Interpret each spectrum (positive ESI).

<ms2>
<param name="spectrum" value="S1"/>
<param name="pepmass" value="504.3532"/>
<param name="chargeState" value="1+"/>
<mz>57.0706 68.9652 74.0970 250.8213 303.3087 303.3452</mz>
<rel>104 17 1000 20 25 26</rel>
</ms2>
Ranked ion formulas (unconfirmed): C26H50NO8+ (score 0.36, explains 52%). By mass alone: 74.0970 C4H12N+. Elutes at 480 s.

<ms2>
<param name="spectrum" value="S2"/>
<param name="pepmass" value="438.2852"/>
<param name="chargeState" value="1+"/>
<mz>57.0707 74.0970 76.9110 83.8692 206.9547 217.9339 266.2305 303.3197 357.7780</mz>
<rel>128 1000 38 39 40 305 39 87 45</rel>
<label>"C4H9+" "C4H12N+" "" "" "" "" "" "" ""</label>
</ms2>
Best ion formula, uncertain: C24H40NO6+. This scan alone may not settle the call. Elutes at 511 s.

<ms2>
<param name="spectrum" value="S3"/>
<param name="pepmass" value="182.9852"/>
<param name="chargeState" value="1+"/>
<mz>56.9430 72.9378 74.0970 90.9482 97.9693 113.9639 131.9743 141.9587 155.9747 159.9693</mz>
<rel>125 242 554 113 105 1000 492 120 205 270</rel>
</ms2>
Reads as inorganic or metal-containing ion. Elutes at 499 s.

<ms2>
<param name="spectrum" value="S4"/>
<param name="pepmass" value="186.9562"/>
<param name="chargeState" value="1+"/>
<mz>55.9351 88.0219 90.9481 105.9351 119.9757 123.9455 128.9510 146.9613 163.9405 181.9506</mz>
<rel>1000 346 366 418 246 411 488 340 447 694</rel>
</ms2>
Reads as inorganic or metal-containing ion. Elutes at 480 s.

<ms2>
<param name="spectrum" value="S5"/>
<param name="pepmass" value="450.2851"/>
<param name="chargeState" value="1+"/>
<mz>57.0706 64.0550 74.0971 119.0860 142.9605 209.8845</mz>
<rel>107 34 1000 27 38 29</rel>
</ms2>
Ranked ion formulas (unconfirmed): C25H40NO6+ (score 0.46, explains 57%). By mass alone: 74.0971 C4H12N+. Elutes at 504 s.

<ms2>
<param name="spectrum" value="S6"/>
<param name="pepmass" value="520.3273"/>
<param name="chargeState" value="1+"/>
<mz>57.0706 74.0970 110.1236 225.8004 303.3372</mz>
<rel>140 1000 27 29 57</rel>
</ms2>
Ranked ion formulas (unconfirmed): C29H46NO7+ (score 0.33, explains 51%). By mass alone: 74.0970 C4H12N+. Elutes at 497 s.

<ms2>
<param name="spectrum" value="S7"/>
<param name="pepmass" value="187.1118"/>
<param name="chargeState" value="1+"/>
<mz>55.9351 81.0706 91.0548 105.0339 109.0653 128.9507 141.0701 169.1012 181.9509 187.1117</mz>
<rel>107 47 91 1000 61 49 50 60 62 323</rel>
<label>"" "C6H9+" "C7H7+" "C7H5O+" "C7H9O+" "" "C11H9+" "C13H13+" "" "C13H15O+ (precursor)"</label>
</ms2>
Best ion formula, uncertain: C13H15O+. This spectrum alone may not be enough to confirm it. Elutes at 498 s.

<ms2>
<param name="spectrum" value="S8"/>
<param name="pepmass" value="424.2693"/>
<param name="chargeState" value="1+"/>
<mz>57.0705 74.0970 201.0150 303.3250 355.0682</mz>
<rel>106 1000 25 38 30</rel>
<label>"C4H9+" "C4H12N+" "" "" ""</label>
</ms2>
Best ion formula, uncertain: C23H38NO6+. This scan alone may not settle the call. Elutes at 491 s.

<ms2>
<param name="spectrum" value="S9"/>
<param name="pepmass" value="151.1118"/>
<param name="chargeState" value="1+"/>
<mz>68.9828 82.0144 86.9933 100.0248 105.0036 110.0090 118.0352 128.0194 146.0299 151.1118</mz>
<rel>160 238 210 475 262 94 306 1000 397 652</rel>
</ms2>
The ion is C10H15O+. Some main peaks are unassigned, so the spectrum may be mixed. Elutes at 472 s.

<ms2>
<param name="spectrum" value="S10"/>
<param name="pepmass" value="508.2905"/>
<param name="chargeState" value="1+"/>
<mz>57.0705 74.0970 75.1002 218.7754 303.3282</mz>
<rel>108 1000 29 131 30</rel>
<label>"C4H9+" "C4H12N+" "" "" ""</label>
</ms2>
Best ion formula, uncertain: C27H42NO8+. This scan alone may not settle the call. Elutes at 490 s.

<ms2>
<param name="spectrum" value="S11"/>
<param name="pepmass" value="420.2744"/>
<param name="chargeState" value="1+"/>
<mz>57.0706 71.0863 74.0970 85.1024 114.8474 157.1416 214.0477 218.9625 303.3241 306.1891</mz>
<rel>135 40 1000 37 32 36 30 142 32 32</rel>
<label>"C4H9+" "C5H11+" "C4H12N+" "" "" "" "" "" "" ""</label>
</ms2>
Best ion formula, uncertain: C24H38NO5+. This ion alone may not settle the call. Elutes at 499 s.

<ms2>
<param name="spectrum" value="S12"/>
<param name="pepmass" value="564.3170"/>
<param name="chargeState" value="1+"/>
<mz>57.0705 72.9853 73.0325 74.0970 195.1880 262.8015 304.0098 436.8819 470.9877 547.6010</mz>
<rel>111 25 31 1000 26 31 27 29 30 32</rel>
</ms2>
Ranked ion formulas (unconfirmed): C30H46NO9+ (score 0.63, explains 53%). By mass alone: 74.0970 C4H12N+, 57.0705 C4H9+. Elutes at 473 s.

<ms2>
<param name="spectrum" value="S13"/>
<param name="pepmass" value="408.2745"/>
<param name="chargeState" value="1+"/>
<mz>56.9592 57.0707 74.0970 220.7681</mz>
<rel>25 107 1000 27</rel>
<label>"" "C4H9+" "C4H12N+" ""</label>
</ms2>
Best ion formula, uncertain: C23H38NO5+. Elutes at 481 s.

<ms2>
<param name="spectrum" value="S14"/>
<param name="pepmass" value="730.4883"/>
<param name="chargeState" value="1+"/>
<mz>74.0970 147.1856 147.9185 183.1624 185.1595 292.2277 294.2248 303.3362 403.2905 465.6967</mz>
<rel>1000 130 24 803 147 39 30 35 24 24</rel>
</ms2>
Ranked ion formulas (unconfirmed): C42H68NO9+ (score 0.37, explains 55%). By mass alone: 74.0970 C4H12N+. Elutes at 506 s.

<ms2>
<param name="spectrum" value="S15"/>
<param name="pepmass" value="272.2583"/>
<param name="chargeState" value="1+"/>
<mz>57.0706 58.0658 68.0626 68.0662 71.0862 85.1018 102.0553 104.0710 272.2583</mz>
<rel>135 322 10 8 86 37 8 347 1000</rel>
<label>"C4H9+" "C3H8N+" "" "" "C5H11+" "C6H13+" "" "C4H10NO2+" "C16H34NO2+ (precursor)"</label>
</ms2>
[M+H]+ of C16H33NO2; probably 2-(Dodecyldimethylammonio)acetate, CCCCCCCCCCCC[N+](C)(C)CC(=O)[O-] or a near isomer. Likely class: Carboxylic acids and derivatives. Elutes at 485 s.
Chance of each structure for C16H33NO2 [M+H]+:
- 82% 2-(Dodecyldimethylammonio)acetate, CCCCCCCCCCCC[N+](C)(C)CC(=O)[O-]
- 18% other

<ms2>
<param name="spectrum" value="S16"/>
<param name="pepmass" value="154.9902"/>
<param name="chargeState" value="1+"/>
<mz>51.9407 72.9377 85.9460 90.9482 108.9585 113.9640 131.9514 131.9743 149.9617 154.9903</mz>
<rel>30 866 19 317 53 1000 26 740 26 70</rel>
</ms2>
Reads as inorganic or metal-containing ion. Elutes at 493 s.

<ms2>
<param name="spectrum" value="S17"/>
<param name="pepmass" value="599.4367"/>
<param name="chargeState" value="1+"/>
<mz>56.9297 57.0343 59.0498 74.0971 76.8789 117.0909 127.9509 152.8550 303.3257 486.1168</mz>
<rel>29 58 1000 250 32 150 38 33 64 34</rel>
<label>"" "C3H5O+" "C3H7O+" "" "" "C6H13O2+" "" "" "" ""</label>
</ms2>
Best ion formula, uncertain: C30H63O11+. This ion alone may not settle the call. Elutes at 496 s.

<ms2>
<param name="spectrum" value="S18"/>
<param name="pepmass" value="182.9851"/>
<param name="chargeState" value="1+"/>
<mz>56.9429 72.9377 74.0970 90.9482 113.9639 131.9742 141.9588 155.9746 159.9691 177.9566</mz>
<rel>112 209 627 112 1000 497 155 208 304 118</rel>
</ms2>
Reads as inorganic or metal-containing ion. Elutes at 478 s.

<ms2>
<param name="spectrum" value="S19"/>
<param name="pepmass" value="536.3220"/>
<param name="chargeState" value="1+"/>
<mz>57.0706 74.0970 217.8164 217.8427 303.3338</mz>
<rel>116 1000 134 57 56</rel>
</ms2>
Ranked ion formulas (unconfirmed): C29H46NO8+ (score 0.30, explains 46%). By mass alone: 74.0970 C4H12N+. Elutes at 504 s.

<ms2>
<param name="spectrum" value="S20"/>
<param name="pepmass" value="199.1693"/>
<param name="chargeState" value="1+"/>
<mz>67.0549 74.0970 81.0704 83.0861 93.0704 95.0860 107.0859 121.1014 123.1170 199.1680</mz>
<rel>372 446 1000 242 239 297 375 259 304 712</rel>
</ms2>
By mass alone: 123.1170 C9H15+, 95.0860 C7H11+, 83.0861 C6H11+, 81.0704 C6H9+, 67.0549 C5H7+. Elutes at 477 s.

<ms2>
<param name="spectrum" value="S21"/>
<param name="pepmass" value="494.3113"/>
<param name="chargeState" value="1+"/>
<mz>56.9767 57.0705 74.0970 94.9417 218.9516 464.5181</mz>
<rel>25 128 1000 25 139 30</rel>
<label>"" "C4H9+" "C4H12N+" "" "" ""</label>
</ms2>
Best ion formula, uncertain: C27H44NO7+. This ion alone may not settle the call. Elutes at 491 s.

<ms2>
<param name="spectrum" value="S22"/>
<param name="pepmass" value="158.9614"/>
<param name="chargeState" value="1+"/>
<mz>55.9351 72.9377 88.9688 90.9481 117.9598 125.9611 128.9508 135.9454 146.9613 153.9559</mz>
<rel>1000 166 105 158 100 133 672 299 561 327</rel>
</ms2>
Reads as inorganic or metal-containing ion. Elutes at 512 s.

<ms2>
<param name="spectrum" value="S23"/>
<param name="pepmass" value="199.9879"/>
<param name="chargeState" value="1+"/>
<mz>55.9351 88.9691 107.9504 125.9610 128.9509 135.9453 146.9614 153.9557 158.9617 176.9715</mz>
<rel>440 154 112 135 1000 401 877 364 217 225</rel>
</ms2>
Reads as inorganic or metal-containing ion. Elutes at 510 s.

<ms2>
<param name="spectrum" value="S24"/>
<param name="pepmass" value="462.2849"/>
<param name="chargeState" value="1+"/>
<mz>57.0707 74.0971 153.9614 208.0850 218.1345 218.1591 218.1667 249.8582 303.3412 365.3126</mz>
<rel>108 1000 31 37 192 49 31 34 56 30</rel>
<label>"C4H9+" "" "" "" "" "" "" "" "" ""</label>
</ms2>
Best ion formula, uncertain: C26H40NO6+. This scan alone may not settle the call. Elutes at 483 s.

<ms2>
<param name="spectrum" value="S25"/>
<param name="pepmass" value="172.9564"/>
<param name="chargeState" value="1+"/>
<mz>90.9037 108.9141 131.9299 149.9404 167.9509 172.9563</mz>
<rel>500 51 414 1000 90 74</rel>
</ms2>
Reads as inorganic or metal-containing ion. Elutes at 500 s.

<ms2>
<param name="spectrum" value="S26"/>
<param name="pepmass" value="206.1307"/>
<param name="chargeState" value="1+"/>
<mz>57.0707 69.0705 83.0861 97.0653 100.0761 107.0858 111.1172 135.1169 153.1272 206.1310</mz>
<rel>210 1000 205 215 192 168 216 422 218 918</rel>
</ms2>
By mass alone: 135.1169 C10H15+, 111.1172 C8H15+, 107.0858 C8H11+, 100.0761 C5H10NO+, 97.0653 C6H9O+, 83.0861 C6H11+, 69.0705 C5H9+. Elutes at 473 s.

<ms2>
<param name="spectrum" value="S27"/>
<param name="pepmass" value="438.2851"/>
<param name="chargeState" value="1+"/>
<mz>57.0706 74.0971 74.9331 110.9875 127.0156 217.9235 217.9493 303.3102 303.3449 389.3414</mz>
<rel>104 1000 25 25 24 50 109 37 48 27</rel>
<label>"C4H9+" "C4H12N+" "" "" "" "" "" "" "" ""</label>
</ms2>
Best ion formula, uncertain: C24H40NO6+. This scan alone may not settle the call. Elutes at 470 s.

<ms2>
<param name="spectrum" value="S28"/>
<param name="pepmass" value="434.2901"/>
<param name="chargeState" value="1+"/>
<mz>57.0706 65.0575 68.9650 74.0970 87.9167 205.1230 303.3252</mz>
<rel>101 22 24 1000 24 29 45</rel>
<label>"C4H9+" "" "" "C4H12N+" "" "" ""</label>
</ms2>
Best ion formula, uncertain: C25H40NO5+. This scan alone may not settle the call. Elutes at 498 s.

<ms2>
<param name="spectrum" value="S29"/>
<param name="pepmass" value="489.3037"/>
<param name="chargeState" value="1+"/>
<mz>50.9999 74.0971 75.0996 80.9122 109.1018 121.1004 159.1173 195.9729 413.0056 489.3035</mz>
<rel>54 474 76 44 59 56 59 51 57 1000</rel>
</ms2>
By mass alone: 159.1173 C12H15+, 109.1018 C8H13+, 74.0971 C4H12N+. Elutes at 476 s.

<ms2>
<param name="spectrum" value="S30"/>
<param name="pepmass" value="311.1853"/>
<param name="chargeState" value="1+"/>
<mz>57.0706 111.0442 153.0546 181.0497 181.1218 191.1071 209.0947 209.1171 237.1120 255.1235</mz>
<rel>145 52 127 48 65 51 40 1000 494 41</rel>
<label>"C4H9+" "C6H7O2+" "C8H9O3+" "C9H9O4+" "" "C12H15O2+" "" "C12H17O3+" "C13H17O4+" "C13H19O5+"</label>
</ms2>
C17H27O5+; most likely C17H26O5 as [M+H]+. No structure assigned. This scan alone may not settle the call. Elutes at 514 s.

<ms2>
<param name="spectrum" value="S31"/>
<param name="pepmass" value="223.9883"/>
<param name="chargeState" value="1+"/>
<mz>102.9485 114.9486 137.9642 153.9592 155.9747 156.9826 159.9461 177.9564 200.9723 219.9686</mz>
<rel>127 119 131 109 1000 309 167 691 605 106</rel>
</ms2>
Reads as inorganic or metal-containing ion. Elutes at 478 s.

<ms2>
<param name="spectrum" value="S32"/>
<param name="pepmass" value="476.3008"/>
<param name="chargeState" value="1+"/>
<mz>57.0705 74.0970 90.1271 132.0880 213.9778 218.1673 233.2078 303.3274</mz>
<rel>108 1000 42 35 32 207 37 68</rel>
<label>"C4H9+" "C4H12N+" "" "" "" "C15H22O+•" "" ""</label>
</ms2>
Best ion formula, uncertain: C27H42NO6+. This scan alone may not settle the call. Elutes at 498 s.

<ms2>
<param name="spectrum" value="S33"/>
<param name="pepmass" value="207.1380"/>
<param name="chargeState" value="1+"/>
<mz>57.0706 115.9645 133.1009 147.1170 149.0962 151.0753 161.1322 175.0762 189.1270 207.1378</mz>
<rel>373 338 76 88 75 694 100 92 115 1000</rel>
<label>"C4H9+" "" "C10H13+" "C11H15+" "C10H13O+" "C9H11O2+" "C12H17+" "" "C13H17O+" "C13H19O2+ (precursor)"</label>
</ms2>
C13H19O2+; most likely C13H18O2 as [M+H]+. No structure assigned. Elutes at 517 s.

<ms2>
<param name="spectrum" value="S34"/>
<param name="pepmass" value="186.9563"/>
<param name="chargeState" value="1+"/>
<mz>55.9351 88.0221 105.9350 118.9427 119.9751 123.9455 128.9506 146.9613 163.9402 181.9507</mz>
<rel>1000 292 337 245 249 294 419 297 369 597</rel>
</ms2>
Reads as inorganic or metal-containing ion. Elutes at 513 s.

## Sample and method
Source given for the study: environmental samples
Instrument: Q Exactive
Preparation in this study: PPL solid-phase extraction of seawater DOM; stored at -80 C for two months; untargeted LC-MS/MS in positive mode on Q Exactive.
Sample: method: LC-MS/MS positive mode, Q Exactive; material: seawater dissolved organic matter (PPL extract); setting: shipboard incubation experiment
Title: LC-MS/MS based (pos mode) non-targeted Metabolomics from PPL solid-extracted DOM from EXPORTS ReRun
Keywords: dom, EXPORTS, Marine Metabolomics
